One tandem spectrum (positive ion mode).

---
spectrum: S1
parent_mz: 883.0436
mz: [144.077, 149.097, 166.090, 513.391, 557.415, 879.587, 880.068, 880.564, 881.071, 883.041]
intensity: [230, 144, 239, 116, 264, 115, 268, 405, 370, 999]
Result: Small ions: 149.097 C10H13O+. Eluted at 12.0 min.

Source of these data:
Species: Homo sapiens
Instrument: maXis
Study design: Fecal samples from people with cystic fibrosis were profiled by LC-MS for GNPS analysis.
Sample metadata: material: feces; clinical group: cystic fibrosis
Dataset: CF Fecal study
Tags: cystic fibrosis, fecal
Accession: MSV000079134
